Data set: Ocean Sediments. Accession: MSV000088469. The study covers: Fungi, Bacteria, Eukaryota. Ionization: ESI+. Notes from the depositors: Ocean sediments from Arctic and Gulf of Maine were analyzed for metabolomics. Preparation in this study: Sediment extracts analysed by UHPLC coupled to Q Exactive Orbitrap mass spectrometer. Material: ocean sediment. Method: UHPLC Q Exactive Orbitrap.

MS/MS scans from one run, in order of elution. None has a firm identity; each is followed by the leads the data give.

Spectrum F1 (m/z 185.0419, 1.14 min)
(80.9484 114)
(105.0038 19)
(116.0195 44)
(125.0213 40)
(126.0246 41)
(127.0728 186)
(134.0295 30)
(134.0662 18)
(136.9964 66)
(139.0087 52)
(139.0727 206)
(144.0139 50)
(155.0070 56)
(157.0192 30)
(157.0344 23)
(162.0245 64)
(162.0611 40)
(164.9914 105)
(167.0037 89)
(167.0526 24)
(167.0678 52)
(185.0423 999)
Ion formula probably C6H10NaO5+. Another ion of the same compound would help confirm this.

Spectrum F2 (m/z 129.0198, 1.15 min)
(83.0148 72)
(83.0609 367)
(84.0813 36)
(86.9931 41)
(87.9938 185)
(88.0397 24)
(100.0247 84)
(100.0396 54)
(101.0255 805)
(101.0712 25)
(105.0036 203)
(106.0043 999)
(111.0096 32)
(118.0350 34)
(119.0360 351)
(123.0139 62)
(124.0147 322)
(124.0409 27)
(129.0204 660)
Neutral losses: CO to 101.0255. No formula scored well. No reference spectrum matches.

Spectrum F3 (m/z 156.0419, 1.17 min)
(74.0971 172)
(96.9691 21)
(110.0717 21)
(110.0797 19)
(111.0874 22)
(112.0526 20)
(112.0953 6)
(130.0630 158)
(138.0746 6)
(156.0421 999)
Neutral losses: CO2 to 112.0526, C3H9N to 96.9691. No formula scored well. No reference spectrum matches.

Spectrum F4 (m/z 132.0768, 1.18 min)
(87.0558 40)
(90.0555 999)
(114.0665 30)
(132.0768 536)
[M+H]+ of C4H9N3O2, probably Creatine, CN(CC(=O)O)C(=N)N.
Annotated peaks: 132.0768: C4H10N3O2+ (precursor) | 90.0555: C3H8NO2+ loss of CH2N2
Candidates for C4H9N3O2 [M+H]+, with the chance of each: Creatine, CN(CC(=O)O)C(=N)N: 0.86 | not listed: 0.14

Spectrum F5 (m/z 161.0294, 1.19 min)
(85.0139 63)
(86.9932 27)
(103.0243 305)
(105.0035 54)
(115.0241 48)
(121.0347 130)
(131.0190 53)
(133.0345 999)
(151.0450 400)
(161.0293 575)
Reads as magnesium adduct ion (MgC4H9O5+).

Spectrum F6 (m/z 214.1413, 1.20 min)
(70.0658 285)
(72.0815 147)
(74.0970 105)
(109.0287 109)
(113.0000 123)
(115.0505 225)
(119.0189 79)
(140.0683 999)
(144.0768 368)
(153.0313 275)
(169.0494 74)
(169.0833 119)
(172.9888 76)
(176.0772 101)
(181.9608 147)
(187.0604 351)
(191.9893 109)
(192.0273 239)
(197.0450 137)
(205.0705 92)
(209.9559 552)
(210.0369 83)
Neutral losses: C2H7N to 169.0833. Fragments with one fitting formula: 144.0768 C5H10N3O2+, 74.0970 C4H12N+. No formula scored well. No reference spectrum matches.

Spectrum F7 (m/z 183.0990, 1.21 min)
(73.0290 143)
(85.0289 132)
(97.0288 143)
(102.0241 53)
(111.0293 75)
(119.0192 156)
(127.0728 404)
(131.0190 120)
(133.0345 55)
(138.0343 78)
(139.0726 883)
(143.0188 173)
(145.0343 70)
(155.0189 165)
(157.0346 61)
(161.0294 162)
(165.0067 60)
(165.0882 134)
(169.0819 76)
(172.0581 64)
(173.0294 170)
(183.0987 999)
[M+H]+ of C6H10N6O, probably 3-[(4,6-diamino-1,3,5-triazin-2-yl)amino]propanal, Nc1nc(N)nc(NCCC=O)n1. A better scan would help confirm this.
Annotated peaks: 183.0987: C6H11N6O+ (precursor) | 165.0882: C6H9N6+ loss of H2O
Candidates for C6H10N6O [M+H]+, with the chance of each: 3-[(4,6-diamino-1,3,5-triazin-2-yl)amino]propanal, Nc1nc(N)nc(NCCC=O)n1: 0.72 | not listed: 0.28

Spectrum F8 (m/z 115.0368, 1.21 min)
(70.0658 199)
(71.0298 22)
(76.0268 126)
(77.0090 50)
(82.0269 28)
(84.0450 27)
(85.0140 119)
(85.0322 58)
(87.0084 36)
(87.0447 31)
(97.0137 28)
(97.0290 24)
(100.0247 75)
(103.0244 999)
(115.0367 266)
Reads as magnesium adduct ion (MgC5H8Na+).

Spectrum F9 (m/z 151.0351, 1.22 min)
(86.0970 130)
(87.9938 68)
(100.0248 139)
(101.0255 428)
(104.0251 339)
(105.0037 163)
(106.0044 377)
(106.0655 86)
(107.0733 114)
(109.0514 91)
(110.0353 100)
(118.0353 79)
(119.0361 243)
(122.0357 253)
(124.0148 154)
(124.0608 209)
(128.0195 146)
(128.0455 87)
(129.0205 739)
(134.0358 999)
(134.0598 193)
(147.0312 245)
No formula scored well. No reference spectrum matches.

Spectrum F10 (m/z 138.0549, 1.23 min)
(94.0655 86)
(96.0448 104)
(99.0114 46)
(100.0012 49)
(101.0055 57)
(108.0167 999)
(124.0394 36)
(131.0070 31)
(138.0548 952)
Composition C7H8NO2+; not identified further.

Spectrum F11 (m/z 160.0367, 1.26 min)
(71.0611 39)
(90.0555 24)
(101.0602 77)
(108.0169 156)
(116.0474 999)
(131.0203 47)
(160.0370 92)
C7H7NNaO2+; most likely C7H7NO2 as [M+Na]+. No structure assigned.
Annotated peaks: 160.0370: C7H7NNaO2+ (precursor) | 116.0474: C6H7NNa+ loss of CO2
Candidates for C7H7NO2 [M+Na]+, with the chance of each: 2-Pyridylacetic acid, O=C(O)Cc1ccccn1: 0.07 | phenylcarbamic acid, O=C(O)Nc1ccccc1: 0.05 | not listed: 0.88

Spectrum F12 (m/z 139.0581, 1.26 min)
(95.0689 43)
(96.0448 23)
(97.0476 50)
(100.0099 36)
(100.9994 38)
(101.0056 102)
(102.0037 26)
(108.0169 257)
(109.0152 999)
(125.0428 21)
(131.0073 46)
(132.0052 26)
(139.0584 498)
Composition C7H8NO2+; not identified further. What was isolated is the M+1 isotope of that ion.

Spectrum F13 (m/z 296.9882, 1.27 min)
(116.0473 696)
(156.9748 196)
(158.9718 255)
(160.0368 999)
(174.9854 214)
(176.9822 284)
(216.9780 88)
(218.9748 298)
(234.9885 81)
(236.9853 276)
Reads as inorganic or metal-containing ion.

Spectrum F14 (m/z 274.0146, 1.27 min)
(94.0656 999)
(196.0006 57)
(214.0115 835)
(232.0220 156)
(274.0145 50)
Fragments with one fitting formula: 94.0656 C6H8N+. Ranked ion formulas (unconfirmed): C11H9NNaO4S+ (score 0.20, explains 82%); C6H13NO7PS+ (score 0.09, explains 78%). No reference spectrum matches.

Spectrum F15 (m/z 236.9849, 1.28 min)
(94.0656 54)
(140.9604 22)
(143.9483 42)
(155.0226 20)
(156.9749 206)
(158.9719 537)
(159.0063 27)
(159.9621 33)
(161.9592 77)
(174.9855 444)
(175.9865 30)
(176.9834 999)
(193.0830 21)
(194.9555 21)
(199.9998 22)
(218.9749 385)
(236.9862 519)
Reads as inorganic or metal-containing ion.

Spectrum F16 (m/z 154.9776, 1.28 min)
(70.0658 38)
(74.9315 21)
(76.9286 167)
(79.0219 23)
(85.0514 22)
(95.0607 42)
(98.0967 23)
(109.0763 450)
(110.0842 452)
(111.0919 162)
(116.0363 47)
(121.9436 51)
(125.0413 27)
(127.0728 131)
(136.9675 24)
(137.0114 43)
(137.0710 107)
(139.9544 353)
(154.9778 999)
No formula scored well. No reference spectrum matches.

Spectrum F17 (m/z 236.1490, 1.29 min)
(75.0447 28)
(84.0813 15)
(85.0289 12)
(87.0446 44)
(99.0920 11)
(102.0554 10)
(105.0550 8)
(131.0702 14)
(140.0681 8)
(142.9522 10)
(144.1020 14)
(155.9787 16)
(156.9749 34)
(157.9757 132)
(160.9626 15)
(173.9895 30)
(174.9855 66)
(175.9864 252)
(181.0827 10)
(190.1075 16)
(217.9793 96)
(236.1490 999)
Ion formula probably C10H22NO5+. The call may need more than this one scan.

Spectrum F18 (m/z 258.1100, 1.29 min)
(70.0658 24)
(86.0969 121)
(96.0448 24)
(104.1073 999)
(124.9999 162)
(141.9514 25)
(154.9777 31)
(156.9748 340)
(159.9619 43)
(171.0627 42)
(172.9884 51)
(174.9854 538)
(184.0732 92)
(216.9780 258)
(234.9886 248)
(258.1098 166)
Composition C8H21NO6P+; not identified further.

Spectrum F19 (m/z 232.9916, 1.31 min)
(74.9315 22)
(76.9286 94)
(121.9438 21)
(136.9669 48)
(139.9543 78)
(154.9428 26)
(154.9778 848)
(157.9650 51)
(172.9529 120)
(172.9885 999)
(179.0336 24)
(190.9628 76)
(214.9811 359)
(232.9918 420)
Reads as inorganic or metal-containing ion.

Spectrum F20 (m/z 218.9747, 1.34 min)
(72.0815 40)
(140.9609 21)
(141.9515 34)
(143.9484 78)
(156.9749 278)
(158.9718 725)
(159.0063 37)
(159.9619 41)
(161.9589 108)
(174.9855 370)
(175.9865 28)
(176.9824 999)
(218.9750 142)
Reads as inorganic or metal-containing ion.

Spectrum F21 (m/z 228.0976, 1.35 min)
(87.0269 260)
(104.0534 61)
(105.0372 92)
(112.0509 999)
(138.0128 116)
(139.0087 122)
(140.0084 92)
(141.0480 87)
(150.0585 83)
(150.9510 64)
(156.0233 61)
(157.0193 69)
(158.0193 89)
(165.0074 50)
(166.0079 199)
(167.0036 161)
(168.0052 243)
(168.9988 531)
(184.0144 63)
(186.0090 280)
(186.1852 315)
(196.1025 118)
Composition C9H14N3O4+; not identified further. A better scan would help confirm this. Much of the strong signal is not assigned to this ion.

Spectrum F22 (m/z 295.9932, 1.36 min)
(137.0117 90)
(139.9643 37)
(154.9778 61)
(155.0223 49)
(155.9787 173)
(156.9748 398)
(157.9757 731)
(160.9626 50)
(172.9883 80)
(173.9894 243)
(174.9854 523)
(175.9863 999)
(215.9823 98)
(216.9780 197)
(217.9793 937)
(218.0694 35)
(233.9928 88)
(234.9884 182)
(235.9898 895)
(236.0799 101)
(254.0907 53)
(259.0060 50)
Reads as inorganic or metal-containing ion.
